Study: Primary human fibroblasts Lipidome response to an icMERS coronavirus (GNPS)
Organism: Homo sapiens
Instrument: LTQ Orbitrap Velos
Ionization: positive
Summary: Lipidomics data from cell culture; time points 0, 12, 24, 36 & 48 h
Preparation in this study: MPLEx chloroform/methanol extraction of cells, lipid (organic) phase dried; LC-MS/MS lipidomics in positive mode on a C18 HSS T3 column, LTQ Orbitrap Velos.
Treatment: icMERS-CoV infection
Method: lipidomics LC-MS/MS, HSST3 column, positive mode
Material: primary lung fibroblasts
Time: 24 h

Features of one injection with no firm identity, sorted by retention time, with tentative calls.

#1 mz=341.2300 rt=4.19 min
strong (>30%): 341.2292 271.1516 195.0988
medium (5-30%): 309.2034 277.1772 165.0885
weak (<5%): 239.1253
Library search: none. Candidate ion formulas, none certain: C17H34NaO5+ 0.12.

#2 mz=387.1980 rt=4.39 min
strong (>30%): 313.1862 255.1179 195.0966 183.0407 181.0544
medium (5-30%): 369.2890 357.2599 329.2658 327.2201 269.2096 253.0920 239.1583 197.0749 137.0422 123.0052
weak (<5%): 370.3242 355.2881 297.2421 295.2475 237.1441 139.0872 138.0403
Best ion formula, uncertain: C17H32NaO8+. This scan alone may not settle the call.

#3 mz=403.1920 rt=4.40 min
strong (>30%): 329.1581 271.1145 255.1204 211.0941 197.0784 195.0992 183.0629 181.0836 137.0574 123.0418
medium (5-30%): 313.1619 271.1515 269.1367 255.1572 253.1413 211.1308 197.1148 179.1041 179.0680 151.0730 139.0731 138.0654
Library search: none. Formula: undetermined. Losses from the precursor: C5H8O4 to 271.1515.

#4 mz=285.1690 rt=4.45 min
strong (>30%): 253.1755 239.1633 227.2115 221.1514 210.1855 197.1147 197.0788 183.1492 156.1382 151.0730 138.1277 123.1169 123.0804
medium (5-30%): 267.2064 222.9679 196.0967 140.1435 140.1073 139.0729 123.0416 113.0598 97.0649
Best ion formula, uncertain: C15H25O5+. This scan alone may not settle the call.

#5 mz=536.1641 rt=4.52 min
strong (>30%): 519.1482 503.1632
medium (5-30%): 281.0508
Likely siloxane background ion. This scan alone may not settle the call.

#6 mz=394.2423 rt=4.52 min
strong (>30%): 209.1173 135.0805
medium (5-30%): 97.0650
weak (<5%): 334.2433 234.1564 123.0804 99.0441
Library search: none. Candidate ion formulas, none certain: C22H36NO3S+ 0.59. Top candidate: [M+H]+ of C22H35NO3S. If C22H36NO3S+: assigned ions: 209.1173 C12H17O3+, 135.0805 C9H11O+, 123.0804 C8H11O+, 99.0441 C5H7O2+, 97.0650 C6H9O+.

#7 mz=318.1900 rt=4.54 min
strong (>30%): 157.0859 [C8H13O3+ loss of C7H15NO3] 115.0755 [C6H11O2+] 102.0915 99.0442 [C5H7O2+] 97.0650 [C6H9O+]
medium (5-30%): 203.0907 [C9H15O5+ loss of C6H13NO] 169.0860 [C9H13O3+ loss of C6H15NO3] 165.0927 124.1205 123.1171 [C9H15+ loss of C6H13NO6] 123.0807 [C8H11O+ loss of C7H17NO5] 113.0600 [C6H9O2+] 103.0948 101.0600 [C5H9O2+] 95.0856 [C7H11+]
weak (<5%): 300.1618 145.0495 [C6H9O4+ loss of C9H19NO2] 137.0965 [C9H13O+ loss of C6H15NO5] 125.0599 [C7H9O2+ loss of C8H19NO4] 111.0444 [C6H7O2+] 109.1008 [C8H13+] 109.0650 [C7H9O+]
Best ion formula, uncertain: C15H28NO6+.

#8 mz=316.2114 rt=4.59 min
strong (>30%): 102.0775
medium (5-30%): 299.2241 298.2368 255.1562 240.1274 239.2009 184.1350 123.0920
Ion formula C16H30NO5+; adduct and structure open. This scan alone may not settle the call.

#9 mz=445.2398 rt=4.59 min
strong (>30%): 445.2403 [precursor] 371.2048 253.1412 [C12H22NaO4+ loss of C8H16O5] 195.0991 [C9H16NaO3+] 181.0836 [C8H14NaO3+]
medium (5-30%): 313.1959 313.1625 [C14H26NaO6+ loss of C6H12O3] 311.1831 [C15H28NaO5+ loss of C5H10O4] 297.1675 [C14H26NaO5+ loss of C6H12O4] 255.1202 [C11H20NaO5+ loss of C9H18O4] 239.1256 [C11H20NaO4+] 237.1461 [C12H22NaO3+] 183.0628 [C7H12NaO4+] 139.0730 [C6H12NaO2+] 137.0574 [C6H10NaO2+] 123.0417 [C5H8NaO2+]
weak (<5%): 385.2557 359.0284 197.1147 [C9H18NaO3+] 197.0782 [C8H14NaO4+] 151.0730 [C7H12NaO2+] 140.0809
Best ion formula, uncertain: C20H38NaO9+.

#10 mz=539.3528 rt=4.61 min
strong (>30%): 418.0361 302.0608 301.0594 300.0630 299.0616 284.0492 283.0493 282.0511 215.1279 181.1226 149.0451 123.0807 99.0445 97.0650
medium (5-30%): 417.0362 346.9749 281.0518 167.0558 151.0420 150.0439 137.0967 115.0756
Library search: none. Formula: undetermined.

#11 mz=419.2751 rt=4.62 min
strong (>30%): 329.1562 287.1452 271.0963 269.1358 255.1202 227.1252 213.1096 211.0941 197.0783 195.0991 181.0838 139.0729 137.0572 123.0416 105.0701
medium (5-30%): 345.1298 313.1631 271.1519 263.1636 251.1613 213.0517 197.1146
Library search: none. Formula: undetermined. Fragments with one fitting formula: 105.0701 C8H9+.

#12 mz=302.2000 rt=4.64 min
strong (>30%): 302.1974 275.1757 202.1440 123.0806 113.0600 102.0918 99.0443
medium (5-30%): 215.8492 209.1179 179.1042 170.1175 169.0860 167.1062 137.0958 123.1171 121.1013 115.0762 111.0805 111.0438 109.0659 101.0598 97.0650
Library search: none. Formula: undetermined. Fragments with one fitting formula: 123.1171 C9H15+, 121.1013 C9H13+, 109.0659 C7H9O+.

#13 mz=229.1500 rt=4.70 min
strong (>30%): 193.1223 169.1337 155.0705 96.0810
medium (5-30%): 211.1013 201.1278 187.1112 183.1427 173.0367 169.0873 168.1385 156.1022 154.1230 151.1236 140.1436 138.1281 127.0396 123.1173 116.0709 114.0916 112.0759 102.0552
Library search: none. Formula: undetermined. Fragments with one fitting formula: 151.1236 C9H15N2+, 140.1436 C9H18N+, 138.1281 C9H16N+, 96.0810 C6H10N+.

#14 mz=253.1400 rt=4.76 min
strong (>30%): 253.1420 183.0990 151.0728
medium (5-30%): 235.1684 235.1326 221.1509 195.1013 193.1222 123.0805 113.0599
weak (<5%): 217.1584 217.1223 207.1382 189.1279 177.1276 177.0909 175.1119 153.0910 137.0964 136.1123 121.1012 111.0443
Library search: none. Formula: undetermined.

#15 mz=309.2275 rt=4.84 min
strong (>30%): 117.0911 [C6H13O2+ loss of C9H20O4]
medium (5-30%): 291.1569 263.1628 251.1258 249.1483 233.1155 231.1376 221.1514 221.1151 195.0998 179.1069 175.1329 [C9H19O3+ loss of C6H14O3] 140.1435 137.0961 [C9H13O+ loss of C6H20O5] 125.0962 [C8H13O+ loss of C7H20O5] 123.1167 [C9H15+ loss of C6H18O6] 123.0804 [C8H11O+ loss of C7H22O5] 121.1014 [C9H13+ loss of C6H20O6] 115.0753 [C6H11O2+ loss of C9H22O4] 113.0598 [C6H9O2+ loss of C9H24O4] 109.1013 [C8H13+] 107.0857 [C8H11+]
Tentatively PPG (5), CC(O)COC(C)COC(C)COC(C)COC(C)CO or a related isomer (C15H32O6, [M+H]+).
Candidates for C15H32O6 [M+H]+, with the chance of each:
- PPG (5), CC(O)COC(C)COC(C)COC(C)COC(C)CO (0.24)
- 1,2,3-Tris((1-ethoxy)ethoxy)propane, CCOC(C)OCC(COC(C)OCC)OC(C)OCC (0.08)
- other (0.68)

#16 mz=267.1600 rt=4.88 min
strong (>30%): 267.1573 [precursor]
medium (5-30%): 249.1473 [C15H21O3+ loss of H2O] 209.1173 [C12H17O3+ loss of C3H6O] 197.0784 169.0860 [C9H13O3+ loss of C6H10O] 140.1072 139.0756 [C8H11O2+ loss of C7H12O2] 123.0806 [C8H11O+ loss of C7H12O3] 121.1014 [C9H13+ loss of C6H10O4]
weak (<5%): 249.2014 231.1381 [C15H19O2+ loss of 2 H2O] 221.1535 [C14H21O2+ loss of CH2O2] 207.1384 [C13H19O2+ loss of C2H4O2] 203.1430 [C14H19O+ loss of CH2O2 + H2O] 193.1229 [C12H17O2+ loss of C3H6O2] 193.0838 189.1276 [C13H17O+ loss of C2H6O3] 163.1115 [C11H15O+ loss of C4H8O3] 137.0962 [C9H13O+ loss of C6H10O3] 125.0963 [C8H13O+ loss of C7H10O3] 113.0598 [C6H9O2+ loss of C9H14O2] 109.0649 [C7H9O+ loss of C8H14O3]
C15H23O4+; most likely C15H22O4 as [M+H]+. No structure assigned.

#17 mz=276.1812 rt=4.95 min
strong (>30%): 259.1147 258.1467 258.1093 244.0989 213.1129 [C11H17O4+ loss of C2H9NO] 185.1180 [C10H17O3+ loss of C3H9NO2] 149.0600 [C9H9O2+ loss of C4H17NO3] 143.1070 [C8H15O2+ loss of C5H11NO3] 131.0704 [C6H11O3+ loss of C7H15NO2] 113.0599 [C6H9O2+ loss of C7H17NO3] 111.0801 [C7H11O+ loss of C6H15NO4] 97.0657 [C6H9O+ loss of C7H17NO4]
medium (5-30%): 225.2790 213.1786 203.9618 171.1017 [C9H15O3+ loss of C4H11NO2] 125.0961 [C8H13O+ loss of C5H13NO4] 98.8970
Best ion formula, uncertain: C13H26NO5+.

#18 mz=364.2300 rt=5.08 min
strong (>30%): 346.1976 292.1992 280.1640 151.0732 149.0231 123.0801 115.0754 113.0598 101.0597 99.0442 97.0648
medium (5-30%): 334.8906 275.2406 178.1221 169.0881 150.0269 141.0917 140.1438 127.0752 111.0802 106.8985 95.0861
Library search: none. Formula: undetermined. Fragments with one fitting formula: 141.0917 C8H13O2+, 140.1438 C9H18N+, 95.0861 C7H11+.

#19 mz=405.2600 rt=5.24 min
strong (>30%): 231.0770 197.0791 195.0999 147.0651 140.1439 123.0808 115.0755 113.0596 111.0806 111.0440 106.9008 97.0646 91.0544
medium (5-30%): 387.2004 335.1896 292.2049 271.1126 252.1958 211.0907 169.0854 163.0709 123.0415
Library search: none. Formula: undetermined. Fragments with one fitting formula: 140.1439 C9H18N+, 91.0544 C7H7+.

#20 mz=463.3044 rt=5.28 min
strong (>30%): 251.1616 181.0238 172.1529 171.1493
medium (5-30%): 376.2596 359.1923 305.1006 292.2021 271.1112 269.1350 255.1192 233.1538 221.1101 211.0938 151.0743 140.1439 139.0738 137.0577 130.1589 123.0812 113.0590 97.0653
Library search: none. Formula: undetermined. Fragments with one fitting formula: 140.1439 C9H18N+, 130.1589 C8H20N+, 123.0812 C8H11O+.

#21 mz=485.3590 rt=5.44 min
strong (>30%): 485.3586 [precursor]
medium (5-30%): 302.1967 [C15H28NO5+ from *OC(=O)CCC(=O)OC1CC(C)(C)N(CCO)C(C)(C)C1] 102.0916 [C5H12NO+]
weak (<5%): 424.3065 195.0991 184.1697 [C11H22NO+ from *C1CC(C)(C)N(CCO)C(C)(C)C1] 128.1072 [C7H14NO+] 123.1170 [C9H15+]
Likely CC1(C)CC(OC(=O)CCC(=O)OC2CC(C)(C)N(CCO)C(C)(C)C2)CC(C)(C)N1CCO (C26H48N2O6, [M+H]+). Likely class: Piperidines.
Candidates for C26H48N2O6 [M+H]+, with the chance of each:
- CC1(C)CC(OC(=O)CCC(=O)OC2CC(C)(C)N(CCO)C(C)(C)C2)CC(C)(C)N1CCO (0.71)
- CCON1C(C)(C)CC(OC(=O)CCC(=O)OC2CC(C)(C)N(OCC)C(C)(C)C2)CC1(C)C (0.04)
- other (0.25)

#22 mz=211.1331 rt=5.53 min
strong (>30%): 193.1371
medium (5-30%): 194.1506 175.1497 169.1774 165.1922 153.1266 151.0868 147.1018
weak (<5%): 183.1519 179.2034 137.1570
Ion formula C12H19O3+; adduct and structure open. This scan alone may not settle the call. Some main peaks are unassigned, so the spectrum may be mixed.
